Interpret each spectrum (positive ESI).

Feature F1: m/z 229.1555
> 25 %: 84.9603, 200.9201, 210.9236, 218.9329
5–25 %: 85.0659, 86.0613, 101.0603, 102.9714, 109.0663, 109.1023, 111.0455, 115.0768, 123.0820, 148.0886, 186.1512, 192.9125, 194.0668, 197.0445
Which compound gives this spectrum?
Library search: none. No formula scored well. Losses from the precursor: HNCO to 186.1512. Low-mass fragments fit 101.0603 C5H9O2+. It comes off at 109 s.

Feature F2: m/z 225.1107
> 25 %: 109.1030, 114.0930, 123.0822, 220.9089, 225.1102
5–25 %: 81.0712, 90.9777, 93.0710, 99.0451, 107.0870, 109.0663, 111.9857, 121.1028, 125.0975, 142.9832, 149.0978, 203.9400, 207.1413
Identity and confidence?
Best ion formula, uncertain: C10H18NaO4+. This scan alone may not settle the call. Some main peaks are unassigned, so the spectrum may be mixed. It comes off at 88 s.

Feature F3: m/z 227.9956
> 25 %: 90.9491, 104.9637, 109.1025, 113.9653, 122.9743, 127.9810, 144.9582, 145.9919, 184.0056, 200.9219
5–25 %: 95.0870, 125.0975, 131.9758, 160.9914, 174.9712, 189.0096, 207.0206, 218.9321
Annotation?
Reads as inorganic or metal-containing ion. It comes off at 44 s.

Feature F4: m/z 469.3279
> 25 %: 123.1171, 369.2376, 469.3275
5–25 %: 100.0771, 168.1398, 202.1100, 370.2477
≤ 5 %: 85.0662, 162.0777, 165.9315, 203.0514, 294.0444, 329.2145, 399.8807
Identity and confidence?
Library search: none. No formula scored well. Low-mass fragments fit 162.0777 C7H8N5+, 123.1171 C9H15+. It comes off at 169 s.

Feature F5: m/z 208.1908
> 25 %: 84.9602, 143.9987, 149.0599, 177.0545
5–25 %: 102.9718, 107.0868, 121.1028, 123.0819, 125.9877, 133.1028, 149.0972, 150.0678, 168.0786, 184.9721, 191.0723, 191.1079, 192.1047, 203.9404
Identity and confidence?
Best ion formula, uncertain: C10H26NO3+. The call may need more than this one scan. Some main peaks are unassigned, so the spectrum may be mixed. It comes off at 153 s.

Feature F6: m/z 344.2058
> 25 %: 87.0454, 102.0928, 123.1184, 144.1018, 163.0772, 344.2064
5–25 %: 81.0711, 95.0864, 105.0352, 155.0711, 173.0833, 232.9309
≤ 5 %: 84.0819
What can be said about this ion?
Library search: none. No formula scored well. Low-mass fragments fit 155.0711 C8H11O3+, 95.0864 C7H11+. It comes off at 99 s.

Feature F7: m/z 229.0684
> 25 %: 197.0419 [C7H10NaO5+], 229.0682 [C8H14NaO6+ (precursor)]
5–25 %: 84.9604, 198.0454
≤ 5 %: 81.0711, 162.9929, 164.9859, 186.1140, 190.9873, 192.9131, 197.0172, 200.9223, 210.9244, 218.9325
Annotation?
Best ion formula, uncertain: C8H14NaO6+. This scan alone may not settle the call. It comes off at 93 s.

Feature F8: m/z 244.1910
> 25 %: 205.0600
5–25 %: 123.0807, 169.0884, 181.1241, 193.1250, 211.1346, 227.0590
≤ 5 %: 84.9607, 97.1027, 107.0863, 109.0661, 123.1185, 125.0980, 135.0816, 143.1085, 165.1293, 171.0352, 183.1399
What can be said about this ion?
Best ion formula, uncertain: C13H26NO3+. Some main peaks are unassigned, so the spectrum may be mixed. It comes off at 167 s.

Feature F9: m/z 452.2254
> 25 %: 84.0814 [C5H10N+], 166.1613, 298.2010 [C16H28NO4+]
5–25 %: 123.1186, 291.7512, 299.2097
≤ 5 %: 86.8628, 278.2175, 324.0375
What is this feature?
[M+Na]+ of C21H35NO8; best candidate, uncertain: COC(=O)CCC(=O)OCCN1C(C)(C)CC(OC(=O)CCC(=O)OC)CC1(C)C. It comes off at 159 s.
Candidates for C21H35NO8 [M+Na]+, with the chance of each: COC(=O)CCC(=O)OCCN1C(C)(C)CC(OC(=O)CCC(=O)OC)CC1(C)C (52%); something else (48%)

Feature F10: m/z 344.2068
> 25 %: 105.0351, 129.0547 [C6H9O3+], 135.0805 [C9H11O+], 163.0778, 165.0759 [C6H13O5+]
5–25 %: 83.0504, 85.0298, 87.0454, 102.0926 [C5H12NO+], 107.0867 [C8H11+], 111.0453 [C6H7O2+], 119.0867 [C9H11+], 123.0432, 137.0590, 147.0670, 164.0803, 232.9310, 247.8410
Identity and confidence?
Best ion formula, uncertain: C17H30NO6+. The call may need more than this one scan. It comes off at 159 s.

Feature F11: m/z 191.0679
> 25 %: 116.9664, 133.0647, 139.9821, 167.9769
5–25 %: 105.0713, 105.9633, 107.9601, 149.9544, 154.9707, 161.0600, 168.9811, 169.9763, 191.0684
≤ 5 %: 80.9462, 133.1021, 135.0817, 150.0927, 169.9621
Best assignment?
Ion formula C9H12NaO3+; adduct and structure open. This ion alone may not settle the call. Some main peaks are unassigned, so the spectrum may be mixed. It comes off at 124 s.

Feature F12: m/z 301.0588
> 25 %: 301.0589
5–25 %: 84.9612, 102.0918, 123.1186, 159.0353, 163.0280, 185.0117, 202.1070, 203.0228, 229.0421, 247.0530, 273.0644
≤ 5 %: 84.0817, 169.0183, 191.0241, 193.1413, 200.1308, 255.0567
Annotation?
Likely iron adduct ion: FeC9H17N4O4+. It comes off at 143 s.

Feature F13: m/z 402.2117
> 25 %: 202.1072 [C9H16NO4+], 402.2115 [C19H32NO8+ (precursor)]
5–25 %: 81.0711, 102.0928, 123.1169 [C9H15+], 145.0514, 203.1135
≤ 5 %: 84.0818 [C5H10N+], 94.8915, 99.0449, 113.0034, 124.1214, 162.0780, 220.8545, 228.1258
Annotation?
Likely formula C19H31NO8 ([M+H]+, ion C19H32NO8+). This scan alone may not settle the call. It comes off at 108 s.
Candidates for C19H31NO8 [M+H]+, with the chance of each: CC1(C)CC(OC(=O)CCC(=O)O)CC(C)(C)N1CCOC(=O)CCC(=O)O (in silico) (17%); something else (83%)

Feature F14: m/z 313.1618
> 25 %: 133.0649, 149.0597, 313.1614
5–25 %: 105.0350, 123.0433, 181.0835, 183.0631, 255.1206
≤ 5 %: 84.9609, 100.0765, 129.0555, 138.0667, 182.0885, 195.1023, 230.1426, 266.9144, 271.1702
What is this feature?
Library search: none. Candidate ion formulas, none certain: C14H26NaO6+ (67% of fragment height). It comes off at 148 s.

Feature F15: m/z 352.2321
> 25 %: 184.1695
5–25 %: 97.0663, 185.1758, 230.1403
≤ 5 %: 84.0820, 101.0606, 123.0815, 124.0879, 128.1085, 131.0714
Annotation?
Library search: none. Candidate ion formulas, none certain: C16H34NO7+ (41% of fragment height). It comes off at 121 s.

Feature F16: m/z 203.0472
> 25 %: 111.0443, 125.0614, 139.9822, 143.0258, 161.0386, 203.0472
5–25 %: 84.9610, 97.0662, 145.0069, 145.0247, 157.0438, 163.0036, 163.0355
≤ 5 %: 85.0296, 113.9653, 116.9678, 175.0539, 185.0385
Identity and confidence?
Best ion formula, uncertain: C9H12ClO3+. It comes off at 161 s.

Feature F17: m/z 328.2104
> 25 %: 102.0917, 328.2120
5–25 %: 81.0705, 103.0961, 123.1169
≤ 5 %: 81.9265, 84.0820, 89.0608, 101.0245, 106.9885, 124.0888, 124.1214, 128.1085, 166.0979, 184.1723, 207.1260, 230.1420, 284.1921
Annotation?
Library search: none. Candidate ion formulas, none certain: C17H30NO5+ (52% of fragment height). Low-mass fragments fit 123.1169 C9H15+, 102.0917 C5H12NO+, 81.0705 C6H9+. It comes off at 139 s.

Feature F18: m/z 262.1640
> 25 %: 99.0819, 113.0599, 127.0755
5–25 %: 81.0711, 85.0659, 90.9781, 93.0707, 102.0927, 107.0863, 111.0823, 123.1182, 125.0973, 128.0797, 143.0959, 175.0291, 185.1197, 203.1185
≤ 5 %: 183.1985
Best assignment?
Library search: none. No formula scored well. Low-mass fragments fit 127.0755 C7H11O2+, 113.0599 C6H9O2+, 107.0863 C8H11+, 93.0707 C7H9+. It comes off at 163 s.

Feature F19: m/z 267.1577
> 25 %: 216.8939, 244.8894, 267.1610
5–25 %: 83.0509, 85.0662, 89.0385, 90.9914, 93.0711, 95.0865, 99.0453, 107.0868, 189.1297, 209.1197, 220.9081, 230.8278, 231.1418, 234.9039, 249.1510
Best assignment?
Best ion formula, uncertain: C15H23O4+. The call may need more than this one scan. It comes off at 75 s.

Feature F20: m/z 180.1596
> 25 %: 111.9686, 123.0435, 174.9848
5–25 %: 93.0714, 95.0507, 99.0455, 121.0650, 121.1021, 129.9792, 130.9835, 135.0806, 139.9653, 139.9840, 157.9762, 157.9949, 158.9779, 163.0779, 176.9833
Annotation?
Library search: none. No formula scored well. It comes off at 54 s.

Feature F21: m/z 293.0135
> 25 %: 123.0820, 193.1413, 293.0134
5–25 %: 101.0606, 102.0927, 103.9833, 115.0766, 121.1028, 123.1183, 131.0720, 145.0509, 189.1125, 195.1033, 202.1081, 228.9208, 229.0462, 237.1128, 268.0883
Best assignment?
Ion formula C9H10N4NaO2S2+; adduct and structure open. This ion alone may not settle the call. It comes off at 132 s.

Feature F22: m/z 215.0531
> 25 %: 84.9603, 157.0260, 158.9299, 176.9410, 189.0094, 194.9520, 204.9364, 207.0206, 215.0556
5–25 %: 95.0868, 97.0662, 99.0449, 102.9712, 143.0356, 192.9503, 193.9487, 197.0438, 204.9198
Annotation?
Best ion formula, uncertain: C7H12NaO6+. Some main peaks are unassigned, so the spectrum may be mixed. It comes off at 41 s.

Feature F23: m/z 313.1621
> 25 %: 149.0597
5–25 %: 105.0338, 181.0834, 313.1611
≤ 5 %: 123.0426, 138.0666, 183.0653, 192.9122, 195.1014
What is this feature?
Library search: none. Candidate ion formulas, none certain: C14H26NaO6+ (83% of fragment height). It comes off at 98 s.

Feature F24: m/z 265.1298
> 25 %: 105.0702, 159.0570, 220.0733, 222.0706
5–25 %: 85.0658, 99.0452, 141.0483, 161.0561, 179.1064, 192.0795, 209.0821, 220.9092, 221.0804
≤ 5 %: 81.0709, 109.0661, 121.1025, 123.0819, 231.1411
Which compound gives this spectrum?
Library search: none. No formula scored well. Losses from the precursor: C2H7N to 220.0733. Low-mass fragments fit 105.0702 C8H9+. It comes off at 119 s.

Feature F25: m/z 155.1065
> 25 %: 90.9481, 95.0860 [C7H11+], 97.0652 [C6H9O+], 109.1015 [C8H13+], 113.9639, 131.9743, 137.0962 [C9H13O+]
5–25 %: 81.0705 [C6H9+], 85.0298, 93.0704 [C7H9+], 95.0507, 96.0823, 96.0903, 109.0664, 111.0808 [C7H11O+], 126.9571, 137.0619, 155.1089 [C9H15O2+ (precursor)]
Which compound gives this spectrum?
Best ion formula, uncertain: C9H15O2+. May be an in-source fragment. It comes off at 115 s.

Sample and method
Organism listed for the study: Bike
Mass spectrometer: Q Exactive
Preparation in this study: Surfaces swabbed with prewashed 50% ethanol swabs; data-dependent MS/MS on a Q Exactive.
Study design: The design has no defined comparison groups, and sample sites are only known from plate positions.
Setting: bike and helmet surfaces
Material: swab of bike, helmet or lock surface
Extract: 50% ethanol swab
Data set: Wide MS Course Human Habitat Group 1
Repository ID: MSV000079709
